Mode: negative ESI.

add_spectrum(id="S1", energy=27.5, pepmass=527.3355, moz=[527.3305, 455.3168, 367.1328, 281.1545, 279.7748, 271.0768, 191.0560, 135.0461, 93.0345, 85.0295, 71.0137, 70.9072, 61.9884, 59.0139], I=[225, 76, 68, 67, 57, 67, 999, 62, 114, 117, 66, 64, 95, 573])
By mass alone: 93.0345 C6H5O-, 85.0295 C4H5O2-, 71.0137 C3H3O2-, 59.0139 C2H3O2-. Formula candidates: C32H47O6- (score 0.34, explains 69%).

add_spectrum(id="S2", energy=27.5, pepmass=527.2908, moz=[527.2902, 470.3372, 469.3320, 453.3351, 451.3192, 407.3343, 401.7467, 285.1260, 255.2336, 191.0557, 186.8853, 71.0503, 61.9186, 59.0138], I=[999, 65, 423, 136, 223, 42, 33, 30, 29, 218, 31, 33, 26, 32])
By mass alone: 71.0503 C4H7O-, 59.0138 C2H3O2-.

add_spectrum(id="S3", energy=27.5, pepmass=527.3006, moz=[527.3004, 509.2891, 489.3548, 479.2829, 445.2943, 433.2729, 407.2991, 401.3056, 191.0559, 93.0344, 87.0085, 85.0294, 83.0503, 59.0138], I=[999, 141, 28, 40, 147, 34, 40, 241, 222, 38, 25, 37, 157, 144], ann=["C31H43O7- (precursor)", "C31H41O6- (loss of H2O)", "", "", "C27H41O5- (loss of C4H2O2)", "C29H37O3- (loss of C2H6O4)", "", "", "C7H11O6-", "C6H5O-", "C3H3O3-", "C4H5O2-", "C5H7O-", "C2H3O2-"])
Ion formula C31H43O7-; adduct and structure open. Likely class: Macrolides and analogues.

add_spectrum(id="S4", energy=27.5, pepmass=527.2494, moz=[191.0558, 93.0345, 89.0243, 88.9879, 85.0292, 61.9882, 60.9930, 59.0137], I=[99, 15, 74, 999, 15, 16, 182, 44], ann=["C7H11O6-", "", "C3H5O3-", "C2HO4-", "", "", "CHO3-", "C2H3O2-"])
Tentative composition C26H39O11-.

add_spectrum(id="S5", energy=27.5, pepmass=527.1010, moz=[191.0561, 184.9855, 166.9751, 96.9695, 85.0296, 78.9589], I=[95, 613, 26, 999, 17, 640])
Likely inorganic or metal-containing ion.

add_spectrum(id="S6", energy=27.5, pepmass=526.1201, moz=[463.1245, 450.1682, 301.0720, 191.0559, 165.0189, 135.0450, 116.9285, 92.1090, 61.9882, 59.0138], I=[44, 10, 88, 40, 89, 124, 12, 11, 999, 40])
Formula candidates: C22H24NO14- (score 0.86, explains 89%). Assuming C22H24NO14-: fragments: 301.0720 C16H13O6-, 191.0559 C7H11O6-, 165.0189 C8H5O4-, 135.0450 C8H7O2-, 59.0138 C2H3O2-.

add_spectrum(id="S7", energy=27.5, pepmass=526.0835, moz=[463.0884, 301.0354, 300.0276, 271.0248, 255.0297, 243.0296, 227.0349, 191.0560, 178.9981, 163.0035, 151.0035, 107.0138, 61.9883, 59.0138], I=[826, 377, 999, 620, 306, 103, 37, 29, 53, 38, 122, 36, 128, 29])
Formula candidates: C21H20NO15- (score 0.89, explains 98%). Assuming C21H20NO15-: fragment formulas: 301.0354 C15H9O7-, 243.0296 C13H7O5-.

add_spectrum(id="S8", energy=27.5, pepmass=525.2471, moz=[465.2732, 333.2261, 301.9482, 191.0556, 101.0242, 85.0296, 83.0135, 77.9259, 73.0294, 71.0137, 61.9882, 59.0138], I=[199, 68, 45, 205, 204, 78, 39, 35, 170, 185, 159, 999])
By mass alone: 101.0242 C4H5O3-, 85.0296 C4H5O2-, 73.0294 C3H5O2-, 71.0137 C3H3O2-, 59.0138 C2H3O2-.

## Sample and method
Species named by the depositors: Nerium oleander
Acquired on: Q Exactive
Title: Reference metabolome of Nerium oleander, several tissues, redundant spectra removed
